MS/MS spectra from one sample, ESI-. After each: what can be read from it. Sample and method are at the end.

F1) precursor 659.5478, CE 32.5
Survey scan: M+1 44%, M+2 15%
50.045 (4),
54.029 (3),
91.039 (5),
110.957 (5),
255.233 (100) = C16H31O2-,
346.948 (5),
462.562 (5)
Annotation?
Ion formula probably C38H75O8-. Confidence 0.72. Retention 2.5 min.

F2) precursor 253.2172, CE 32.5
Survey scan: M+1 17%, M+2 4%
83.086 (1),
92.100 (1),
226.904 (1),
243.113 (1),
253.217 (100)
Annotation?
Ion formula probably C16H29O2-. Retention 2.5 min.

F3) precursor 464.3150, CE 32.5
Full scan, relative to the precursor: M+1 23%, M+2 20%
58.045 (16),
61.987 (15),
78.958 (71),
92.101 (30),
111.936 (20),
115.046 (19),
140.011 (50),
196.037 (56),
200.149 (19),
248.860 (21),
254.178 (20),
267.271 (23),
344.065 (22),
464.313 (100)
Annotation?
Ion formula probably C23H47NO6P-. Retention 2.6 min.

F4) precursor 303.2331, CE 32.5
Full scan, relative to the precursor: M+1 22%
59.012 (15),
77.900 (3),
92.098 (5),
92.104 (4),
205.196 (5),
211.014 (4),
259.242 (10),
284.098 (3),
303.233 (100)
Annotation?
Composition C20H31O2-; not identified further. Retention 2.6 min.

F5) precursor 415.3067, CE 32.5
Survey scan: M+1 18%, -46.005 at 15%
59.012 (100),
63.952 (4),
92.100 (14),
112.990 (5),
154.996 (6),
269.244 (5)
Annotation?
Ion formula probably C23H43O6-. Retention 2.6 min.

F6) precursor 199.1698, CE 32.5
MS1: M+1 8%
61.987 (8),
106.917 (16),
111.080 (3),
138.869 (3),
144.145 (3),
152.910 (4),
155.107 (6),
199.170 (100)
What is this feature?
Ion formula probably C12H23O2-. Retention 2.6 min.

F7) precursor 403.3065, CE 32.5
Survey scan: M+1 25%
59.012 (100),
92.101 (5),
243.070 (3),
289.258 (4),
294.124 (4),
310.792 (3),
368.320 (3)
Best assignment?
Ion formula probably C22H43O6-. Retention 2.6 min.

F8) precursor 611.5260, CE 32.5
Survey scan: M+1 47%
61.987 (5),
62.000 (4),
92.104 (4),
147.961 (4),
194.128 (4),
215.206 (4),
232.127 (4),
255.231 (6),
281.249 (100) = C18H33O2-
What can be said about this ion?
Ion formula probably C37H71O6-. Class: Glycerolipids. Confidence 0.83. Retention 2.6 min.

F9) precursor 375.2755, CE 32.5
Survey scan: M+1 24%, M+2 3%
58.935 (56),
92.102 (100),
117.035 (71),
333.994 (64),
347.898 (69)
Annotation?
Ion formula probably C20H39O6-. Much of the strong signal is not assigned to this ion. Retention 2.6 min.

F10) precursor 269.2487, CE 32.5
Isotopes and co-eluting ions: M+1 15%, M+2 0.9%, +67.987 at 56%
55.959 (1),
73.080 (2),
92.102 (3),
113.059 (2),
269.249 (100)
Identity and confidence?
Ion formula probably C17H33O2-. Retention 2.7 min.

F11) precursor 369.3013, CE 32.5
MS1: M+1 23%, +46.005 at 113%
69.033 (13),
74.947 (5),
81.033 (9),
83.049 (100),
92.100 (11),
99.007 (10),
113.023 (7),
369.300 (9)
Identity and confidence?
Composition C22H41O4-; not identified further. This scan alone may not settle the call. Retention 2.7 min.

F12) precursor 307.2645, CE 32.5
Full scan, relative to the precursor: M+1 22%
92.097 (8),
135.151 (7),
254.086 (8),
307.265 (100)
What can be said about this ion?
Ion formula probably C20H35O2-. Retention 2.7 min.

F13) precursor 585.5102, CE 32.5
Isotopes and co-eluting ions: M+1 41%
53.592 (3),
61.377 (3),
63.405 (3),
76.620 (3),
156.478 (4),
251.300 (4),
255.233 (100) = C16H31O2-,
292.367 (4),
391.644 (4)
Annotation?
Composition C35H69O6-; not identified further. Class: Glycerolipids. Confidence 0.94. Retention 2.7 min.

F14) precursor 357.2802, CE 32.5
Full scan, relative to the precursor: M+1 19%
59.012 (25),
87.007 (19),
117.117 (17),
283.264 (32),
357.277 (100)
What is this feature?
Ion formula probably C24H37O2-. Retention 2.7 min.

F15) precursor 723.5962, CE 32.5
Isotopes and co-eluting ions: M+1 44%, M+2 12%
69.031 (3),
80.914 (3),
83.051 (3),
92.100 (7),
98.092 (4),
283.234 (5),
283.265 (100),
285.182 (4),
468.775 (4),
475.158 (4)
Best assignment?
Candidate ion formulas, none certain: C47H79O5- (36% of fragment height). Retention 2.7 min.

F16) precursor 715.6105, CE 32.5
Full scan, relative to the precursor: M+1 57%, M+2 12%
92.102 (14),
269.780 (5),
283.265 (100) = C18H35O2-,
288.941 (5)
Annotation?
Ion formula probably C42H83O8-. Confidence 0.87. Retention 2.7 min.

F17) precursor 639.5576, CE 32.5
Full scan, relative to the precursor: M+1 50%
66.058 (6),
112.062 (7),
259.079 (8),
281.249 (100) = C18H33O2-,
286.905 (7)
What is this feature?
Ion formula probably C39H75O6-. Retention 2.7 min.

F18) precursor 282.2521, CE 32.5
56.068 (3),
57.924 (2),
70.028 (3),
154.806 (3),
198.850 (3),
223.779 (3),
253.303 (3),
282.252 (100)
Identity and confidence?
Ion formula probably C18H33O2-. The selected precursor is its M+1 isotope peak. Retention 2.8 min.

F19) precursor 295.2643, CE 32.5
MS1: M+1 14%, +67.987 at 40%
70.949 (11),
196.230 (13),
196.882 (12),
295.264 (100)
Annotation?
Composition C19H35O2-; not identified further. Retention 2.8 min.

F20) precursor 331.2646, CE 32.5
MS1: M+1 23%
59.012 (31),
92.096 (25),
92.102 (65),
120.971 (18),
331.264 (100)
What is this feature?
Composition C22H35O2-; not identified further. Retention 2.8 min.

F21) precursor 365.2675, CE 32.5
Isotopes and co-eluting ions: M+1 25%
59.012 (16),
283.265 (100) = C18H35O2- (loss of C2H3NaO2),
323.257 (2),
365.266 (5) = C20H38NaO4- precursor
Best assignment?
Ion formula probably C20H38NaO4-. This ion alone may not settle the call. Confidence 0.65. Retention 2.8 min.

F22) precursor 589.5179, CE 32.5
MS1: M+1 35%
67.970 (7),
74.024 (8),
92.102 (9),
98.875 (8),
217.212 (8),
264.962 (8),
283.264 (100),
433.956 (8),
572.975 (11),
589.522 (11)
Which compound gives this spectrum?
Candidate ion formulas, none certain: C33H69N2O6- (39% of fragment height). Retention 2.8 min.

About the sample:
Organism: Homo sapiens
Instrument: Thermo Q Exactive Orbitrap
This injection: strain: A375; material: melanoma cells; extract: methanol; method: negative ion mode, C18 reversed phase; chromatography: Reversed phase; Phenomenex Kinetex C18 (30 x 2.1mm,1.7 um)
Title: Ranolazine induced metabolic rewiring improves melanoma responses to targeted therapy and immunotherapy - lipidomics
